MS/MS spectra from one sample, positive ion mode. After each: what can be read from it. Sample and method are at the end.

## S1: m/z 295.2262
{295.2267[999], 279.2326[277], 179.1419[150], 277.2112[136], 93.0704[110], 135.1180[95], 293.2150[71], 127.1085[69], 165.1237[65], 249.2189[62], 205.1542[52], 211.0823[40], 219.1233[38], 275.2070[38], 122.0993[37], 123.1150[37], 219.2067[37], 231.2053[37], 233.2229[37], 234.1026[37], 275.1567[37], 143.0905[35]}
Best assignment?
Composition C18H31O3+; not identified further. It comes off at 309 s.

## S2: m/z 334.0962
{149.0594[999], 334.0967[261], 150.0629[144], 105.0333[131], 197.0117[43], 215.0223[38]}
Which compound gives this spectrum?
No confident match or formula. It comes off at 317 s.

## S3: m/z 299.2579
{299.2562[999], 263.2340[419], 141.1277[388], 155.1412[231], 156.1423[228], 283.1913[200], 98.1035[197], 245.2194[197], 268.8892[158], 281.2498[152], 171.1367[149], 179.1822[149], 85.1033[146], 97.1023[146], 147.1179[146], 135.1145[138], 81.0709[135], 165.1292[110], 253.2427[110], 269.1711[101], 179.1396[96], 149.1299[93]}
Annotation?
Main product ions: 171.1367 C10H19O2+, 141.1277 C9H17O+. Composition C18H35O3+; not identified further. It comes off at 328 s.

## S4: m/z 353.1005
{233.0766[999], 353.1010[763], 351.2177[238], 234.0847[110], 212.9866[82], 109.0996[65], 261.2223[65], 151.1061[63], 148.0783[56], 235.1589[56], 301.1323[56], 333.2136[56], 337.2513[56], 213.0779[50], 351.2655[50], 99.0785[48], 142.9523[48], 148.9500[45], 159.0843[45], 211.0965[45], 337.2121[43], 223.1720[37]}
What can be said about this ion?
Composition C18H18NaO6+; not identified further. This scan alone may not settle the call. It comes off at 327 s.

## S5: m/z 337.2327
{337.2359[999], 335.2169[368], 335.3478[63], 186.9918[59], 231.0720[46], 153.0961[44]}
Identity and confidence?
Tentative composition C18H34NaO4+. This scan alone may not settle the call. It comes off at 306 s.

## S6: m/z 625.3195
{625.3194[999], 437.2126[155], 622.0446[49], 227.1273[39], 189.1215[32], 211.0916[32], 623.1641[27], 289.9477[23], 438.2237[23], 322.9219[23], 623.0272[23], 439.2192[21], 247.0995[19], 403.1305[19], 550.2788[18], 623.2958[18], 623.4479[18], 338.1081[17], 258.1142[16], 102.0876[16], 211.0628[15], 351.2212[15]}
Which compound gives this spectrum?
Tentative composition C30H50NaO12+. This scan alone may not settle the call. It comes off at 305 s.

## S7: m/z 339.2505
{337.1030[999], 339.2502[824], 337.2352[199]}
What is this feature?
Tentative composition C18H36NaO4+. It comes off at 327 s.

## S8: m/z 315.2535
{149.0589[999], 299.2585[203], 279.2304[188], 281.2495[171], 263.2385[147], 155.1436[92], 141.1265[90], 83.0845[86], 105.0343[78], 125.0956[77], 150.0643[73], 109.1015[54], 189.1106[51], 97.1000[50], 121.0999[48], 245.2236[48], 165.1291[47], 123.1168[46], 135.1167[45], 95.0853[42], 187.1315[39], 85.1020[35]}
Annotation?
Likely formula C18H34O4 ([M+H]+, ion C18H35O4+). It comes off at 327 s.

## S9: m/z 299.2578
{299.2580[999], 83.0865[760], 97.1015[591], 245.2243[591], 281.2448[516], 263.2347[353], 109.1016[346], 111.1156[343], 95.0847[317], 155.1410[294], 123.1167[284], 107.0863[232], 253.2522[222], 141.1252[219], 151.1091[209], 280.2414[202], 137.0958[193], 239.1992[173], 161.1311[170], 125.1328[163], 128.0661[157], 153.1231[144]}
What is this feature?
Mass differences fit CH2O2 to 253.2522. Composition C18H35O3+; not identified further. This scan alone may not settle the call. It comes off at 321 s.

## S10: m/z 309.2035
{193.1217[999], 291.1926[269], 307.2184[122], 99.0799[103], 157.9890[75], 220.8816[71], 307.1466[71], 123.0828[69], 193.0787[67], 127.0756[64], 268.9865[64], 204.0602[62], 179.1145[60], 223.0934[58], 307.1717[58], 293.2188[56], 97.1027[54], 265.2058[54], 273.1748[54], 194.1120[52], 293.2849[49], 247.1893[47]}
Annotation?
Mass differences fit H2O to 291.1926. Fragments with one fitting formula: 127.0756 C7H11O2+. Formula candidates: C13H29N2O6+ (42% of fragment height). It comes off at 338 s.

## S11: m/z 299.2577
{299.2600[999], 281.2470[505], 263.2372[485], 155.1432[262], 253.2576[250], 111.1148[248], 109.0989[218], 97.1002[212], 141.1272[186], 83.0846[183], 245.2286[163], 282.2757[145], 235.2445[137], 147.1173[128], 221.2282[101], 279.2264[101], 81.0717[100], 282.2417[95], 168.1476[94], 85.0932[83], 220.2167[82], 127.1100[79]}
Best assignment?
Mass differences fit H2O to 281.2470, 2 H2O to 263.2372. Fragments with one fitting formula: 155.1432 C10H19O+, 97.1002 C7H13+, 83.0846 C6H11+. Formula candidates: C18H35O3+ (43% of fragment height). It comes off at 327 s.

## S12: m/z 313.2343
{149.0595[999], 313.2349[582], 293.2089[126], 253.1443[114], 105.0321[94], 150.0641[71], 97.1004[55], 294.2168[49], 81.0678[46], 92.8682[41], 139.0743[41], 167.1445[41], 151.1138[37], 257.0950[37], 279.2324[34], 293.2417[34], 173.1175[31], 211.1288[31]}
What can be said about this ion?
Composition C16H34NaO4+; not identified further. Another ion of the same compound would help confirm this. It comes off at 333 s.

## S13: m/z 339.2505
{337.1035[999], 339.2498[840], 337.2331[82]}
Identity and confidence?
Tentative composition C18H36NaO4+. It comes off at 328 s.

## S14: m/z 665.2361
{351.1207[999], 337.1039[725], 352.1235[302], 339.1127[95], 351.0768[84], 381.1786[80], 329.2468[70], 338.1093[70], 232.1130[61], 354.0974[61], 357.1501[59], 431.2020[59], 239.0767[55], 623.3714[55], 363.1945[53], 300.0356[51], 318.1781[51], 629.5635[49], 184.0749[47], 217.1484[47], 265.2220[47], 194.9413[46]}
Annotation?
Main product ions: 265.2220 C11H29N4O3+, 217.1484 C9H21N4S+. Tentative composition C30H38N6NaO8S+. Estimated probability 0.58. It comes off at 334 s.
Candidates for C30H38N6O8S [M+Na]+, with the chance of each: Cc1cc2cc(Oc3ccnc(Nc4cccc(CS(=O)(=O)NCCN(C)C)c4)n3)ccc2n1C1OC(CO)C(O)C(O)C1O (in silico) 11% | not listed 89%

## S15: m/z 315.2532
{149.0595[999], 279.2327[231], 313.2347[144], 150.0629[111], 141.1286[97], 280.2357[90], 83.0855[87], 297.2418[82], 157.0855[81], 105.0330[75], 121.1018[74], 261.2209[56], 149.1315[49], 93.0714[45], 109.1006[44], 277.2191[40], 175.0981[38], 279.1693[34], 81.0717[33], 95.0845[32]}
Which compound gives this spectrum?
Mass differences fit 2 H2O to 279.2327. Likely formula C18H34O4 ([M+H]+, ion C18H35O4+). It comes off at 331 s.

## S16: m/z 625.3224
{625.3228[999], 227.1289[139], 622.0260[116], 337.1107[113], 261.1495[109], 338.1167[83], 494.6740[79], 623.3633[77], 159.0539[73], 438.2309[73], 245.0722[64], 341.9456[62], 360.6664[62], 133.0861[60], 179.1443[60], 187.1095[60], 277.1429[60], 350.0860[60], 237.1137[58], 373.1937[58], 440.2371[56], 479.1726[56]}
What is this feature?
Tentative composition C30H50NaO12+. This scan alone may not settle the call. It comes off at 306 s.

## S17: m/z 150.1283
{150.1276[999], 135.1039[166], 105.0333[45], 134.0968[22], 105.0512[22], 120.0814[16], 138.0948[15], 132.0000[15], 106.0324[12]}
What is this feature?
Assigned ions: 134.0968 C9H12N+, 120.0814 C8H10N+. Tentative composition C10H16N+. Estimated probability 0.90. It comes off at 329 s.

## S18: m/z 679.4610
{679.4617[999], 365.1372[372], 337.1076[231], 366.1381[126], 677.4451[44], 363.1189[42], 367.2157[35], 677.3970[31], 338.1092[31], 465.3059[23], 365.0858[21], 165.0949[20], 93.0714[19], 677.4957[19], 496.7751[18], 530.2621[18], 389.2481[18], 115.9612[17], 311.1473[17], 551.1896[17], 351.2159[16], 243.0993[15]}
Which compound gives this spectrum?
Tentative composition C33H68NaO12+. Another ion of the same compound would help confirm this. It comes off at 312 s.

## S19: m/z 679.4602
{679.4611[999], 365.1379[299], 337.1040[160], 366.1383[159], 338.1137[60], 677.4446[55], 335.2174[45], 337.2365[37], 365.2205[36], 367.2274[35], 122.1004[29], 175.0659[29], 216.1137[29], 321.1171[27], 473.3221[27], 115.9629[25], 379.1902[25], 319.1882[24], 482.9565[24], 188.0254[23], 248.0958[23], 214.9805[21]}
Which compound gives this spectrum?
Tentative composition C33H68NaO12+. Another ion of the same compound would help confirm this. It comes off at 310 s.

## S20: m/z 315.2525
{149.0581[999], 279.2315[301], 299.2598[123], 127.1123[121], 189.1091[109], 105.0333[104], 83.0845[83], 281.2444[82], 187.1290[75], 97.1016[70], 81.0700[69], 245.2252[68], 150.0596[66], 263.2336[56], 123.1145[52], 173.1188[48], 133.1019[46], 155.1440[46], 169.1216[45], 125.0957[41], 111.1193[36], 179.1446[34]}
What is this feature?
Mass differences fit 2 H2O to 279.2315. Composition C18H35O4+; not identified further. This scan alone may not settle the call. Much of the strong signal is not assigned to this ion. It comes off at 326 s.

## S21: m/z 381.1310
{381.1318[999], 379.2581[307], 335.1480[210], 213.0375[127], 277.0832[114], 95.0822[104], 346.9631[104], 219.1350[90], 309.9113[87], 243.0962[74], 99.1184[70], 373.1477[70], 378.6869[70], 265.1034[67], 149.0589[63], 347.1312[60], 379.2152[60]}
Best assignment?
Peaks explained: 277.0832 C16H14NaO3+, 265.1034 C12H18NaO5+, 213.0375 C7H10NaO6+. Tentative composition C20H22NaO6+. It comes off at 307 s.

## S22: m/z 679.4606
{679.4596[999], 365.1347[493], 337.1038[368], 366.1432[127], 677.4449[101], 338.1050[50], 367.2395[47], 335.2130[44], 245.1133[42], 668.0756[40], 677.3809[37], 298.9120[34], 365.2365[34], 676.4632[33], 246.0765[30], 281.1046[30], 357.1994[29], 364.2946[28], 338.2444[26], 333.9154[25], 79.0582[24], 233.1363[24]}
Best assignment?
Tentative composition C33H68NaO12+. Another ion of the same compound would help confirm this. It comes off at 309 s.

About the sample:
Sample origin: Homo sapiens
Instrument: maXis
Study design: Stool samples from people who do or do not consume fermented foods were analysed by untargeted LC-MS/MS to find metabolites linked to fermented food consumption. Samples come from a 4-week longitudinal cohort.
This injection: material: feces
Data set: Danone fermentation study
Repository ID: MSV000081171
